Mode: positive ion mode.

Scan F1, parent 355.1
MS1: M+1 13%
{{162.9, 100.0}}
Ion formula probably C16H19O9+. This spectrum alone may not be enough to confirm it. RT 599 s. CE 35.

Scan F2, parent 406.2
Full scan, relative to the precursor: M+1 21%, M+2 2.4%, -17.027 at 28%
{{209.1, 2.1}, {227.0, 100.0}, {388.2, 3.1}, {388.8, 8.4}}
Ion formula probably C18H32NO9+. This spectrum alone may not be enough to confirm it. RT 687 s. CE 35.

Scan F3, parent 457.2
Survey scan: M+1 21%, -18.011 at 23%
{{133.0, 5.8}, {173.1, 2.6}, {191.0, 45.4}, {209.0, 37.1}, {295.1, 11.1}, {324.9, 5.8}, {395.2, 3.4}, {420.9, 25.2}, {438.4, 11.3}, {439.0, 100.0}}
Ion formula probably C22H33O10+. This spectrum alone may not be enough to confirm it. RT 1285 s. CE 35.

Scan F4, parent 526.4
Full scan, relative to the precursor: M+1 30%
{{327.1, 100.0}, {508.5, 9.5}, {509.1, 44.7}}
Ion formula probably C27H60NO8+. This spectrum alone may not be enough to confirm it. RT 3386 s. CE 35.

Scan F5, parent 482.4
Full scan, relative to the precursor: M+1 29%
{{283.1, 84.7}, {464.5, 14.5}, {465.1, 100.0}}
Ion formula probably C25H56NO7+. This spectrum alone may not be enough to confirm it. RT 3394 s. CE 35.

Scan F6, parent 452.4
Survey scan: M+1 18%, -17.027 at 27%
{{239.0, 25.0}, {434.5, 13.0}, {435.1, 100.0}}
Ion formula probably C24H54NO6+. This spectrum alone may not be enough to confirm it. RT 3692 s. CE 35.

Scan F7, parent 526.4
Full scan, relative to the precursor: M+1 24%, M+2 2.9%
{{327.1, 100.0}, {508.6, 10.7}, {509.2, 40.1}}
Ion formula probably C27H60NO8+. This spectrum alone may not be enough to confirm it. RT 5110 s. CE 35.

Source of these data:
Organism listed for the study: Solanum lycopersicum
Acquired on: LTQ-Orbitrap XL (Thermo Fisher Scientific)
Run details: dev stage: stage 1 fruit; isolate: KTP001; tissue: fruit
Study: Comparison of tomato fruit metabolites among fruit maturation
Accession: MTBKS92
